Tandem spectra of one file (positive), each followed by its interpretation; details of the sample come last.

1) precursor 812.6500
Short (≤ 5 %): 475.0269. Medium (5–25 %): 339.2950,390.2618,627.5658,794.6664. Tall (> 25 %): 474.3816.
Best ion formula, uncertain: C47H91NO7P+. A better scan would help confirm this. Retention 3567 s.
Annotated peaks: m/z 390.2618 C23H36NO4+

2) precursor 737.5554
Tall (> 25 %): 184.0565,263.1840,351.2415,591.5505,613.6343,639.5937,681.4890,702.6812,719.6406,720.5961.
Best ion formula, uncertain: C42H78N2O6P+. A better scan would help confirm this. Much of the strong signal is not assigned to this ion. Retention 3561 s.

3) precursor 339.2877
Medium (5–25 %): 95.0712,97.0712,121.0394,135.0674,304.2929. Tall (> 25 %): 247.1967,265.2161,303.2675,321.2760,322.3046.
C21H39O3+; most likely C21H38O3 as [M+H]+. No structure assigned. Retention 3574 s.

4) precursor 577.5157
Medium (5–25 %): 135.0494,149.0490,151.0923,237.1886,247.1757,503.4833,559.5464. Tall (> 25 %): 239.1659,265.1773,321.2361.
Composition C37H69O4+; not identified further. A better scan would help confirm this. Retention 3562 s.

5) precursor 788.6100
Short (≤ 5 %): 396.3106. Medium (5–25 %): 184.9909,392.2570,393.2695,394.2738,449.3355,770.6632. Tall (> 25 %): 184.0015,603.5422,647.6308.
Best ion formula, uncertain: C44H87NO8P+. A better scan would help confirm this. Retention 3595 s.

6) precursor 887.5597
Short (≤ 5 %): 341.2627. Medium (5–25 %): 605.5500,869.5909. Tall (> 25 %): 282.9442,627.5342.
C45H85NaO13P+; most likely C45H85O13P as [M+Na]+. No structure assigned. A better scan would help confirm this. Retention 3577 s.
Annotated peaks: m/z 282.9442 C4H5NaO11P+; m/z 605.5500 C39H73O4+; m/z 627.5342 C41H71O4+

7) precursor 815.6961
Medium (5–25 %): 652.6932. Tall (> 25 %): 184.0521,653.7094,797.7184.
Likely the lipid SM 42:1;O2 (C47H95N2O6P, [M+H]+). Retention 3541 s.
Annotated peaks: m/z 652.6932 C43H90NO2+ (loss of C4H6NO4P)

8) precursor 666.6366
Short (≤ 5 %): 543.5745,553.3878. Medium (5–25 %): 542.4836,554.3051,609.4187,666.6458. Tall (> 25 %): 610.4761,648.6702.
Best ion formula, uncertain: C42H84NO4+. Much of the strong signal is not assigned to this ion. Retention 3568 s.

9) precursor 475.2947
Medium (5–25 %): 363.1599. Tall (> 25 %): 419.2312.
Best ion formula, uncertain: C28H44O4P+. Retention 3563 s.

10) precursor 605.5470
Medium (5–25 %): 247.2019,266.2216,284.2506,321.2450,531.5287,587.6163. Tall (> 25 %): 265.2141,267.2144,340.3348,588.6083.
Composition C39H73O4+; not identified further. A better scan would help confirm this. Retention 3547 s.

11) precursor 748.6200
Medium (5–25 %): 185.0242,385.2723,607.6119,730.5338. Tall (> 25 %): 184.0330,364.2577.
Best ion formula, uncertain: C42H87NO7P+. A better scan would help confirm this. Much of the strong signal is not assigned to this ion. Retention 3542 s.

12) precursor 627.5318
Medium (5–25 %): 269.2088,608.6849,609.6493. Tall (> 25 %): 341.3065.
Best ion formula, uncertain: C41H71O4+. A better scan would help confirm this. Retention 3556 s.

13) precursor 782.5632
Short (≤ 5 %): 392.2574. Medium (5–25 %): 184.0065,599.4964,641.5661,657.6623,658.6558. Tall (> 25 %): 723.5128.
A weak lead: PC O-34:2;O, C42H82NO8P, [M+Na]+. A better scan would help confirm this. Retention 3569 s.
Annotated peaks: m/z 392.2574 C26H34NO2+; m/z 599.4964 C37H68NaO4+ (loss of C5H14NO4P)

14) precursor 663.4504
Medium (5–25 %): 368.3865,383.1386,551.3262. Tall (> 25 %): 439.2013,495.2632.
[M+H]+ of C42H63O4P; probably Tris(2,4-di-tert-butylphenyl)phosphate, CC(C)(C)c1ccc(OP(=O)(Oc2ccc(C(C)(C)C)cc2C(C)(C)C)Oc2ccc(C(C)(C)C)cc2C(C)(C)C)c(C(C)(C)C)c1 or a near isomer. Retention 3586 s.
Chance of each structure for C42H63O4P [M+H]+: Tris(2,4-di-tert-butylphenyl)phosphate, CC(C)(C)c1ccc(OP(=O)(Oc2ccc(C(C)(C)C)cc2C(C)(C)C)Oc2ccc(C(C)(C)C)cc2C(C)(C)C)c(C(C)(C)C)c1 0.43; tris(3,5-ditert-butylphenyl) phosphate, CC(C)(C)c1cc(OP(=O)(Oc2cc(C(C)(C)C)cc(C(C)(C)C)c2)Oc2cc(C(C)(C)C)cc(C(C)(C)C)c2)cc(C(C)(C)C)c1 0.03; something else 0.54
Annotated peaks: m/z 383.1386 C22H24O4P+; m/z 439.2013 C26H32O4P+; m/z 495.2632 C30H40O4P+ (loss of C12H24); m/z 551.3262 C34H48O4P+ (loss of C8H16)

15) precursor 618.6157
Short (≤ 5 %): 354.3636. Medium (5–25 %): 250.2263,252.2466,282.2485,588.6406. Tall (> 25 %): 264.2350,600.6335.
Composition C41H80NO2+; not identified further. A better scan would help confirm this. Much of the strong signal is not assigned to this ion. Retention 3571 s.

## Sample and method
Source: Homo sapiens
Instrument: LTQ Orbitrap Velos
Preparation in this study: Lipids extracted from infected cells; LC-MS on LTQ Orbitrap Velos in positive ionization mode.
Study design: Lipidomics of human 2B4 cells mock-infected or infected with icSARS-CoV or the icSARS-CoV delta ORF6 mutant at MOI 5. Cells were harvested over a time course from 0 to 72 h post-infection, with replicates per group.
Run details: dose: MOI 5; material: cells; time: 72 h post-infection; strain: 2B4; treatment: icSARS-CoV delta ORF6 mutant infection; method: lipidomics, positive ionization, LTQ Orbitrap Velos
Data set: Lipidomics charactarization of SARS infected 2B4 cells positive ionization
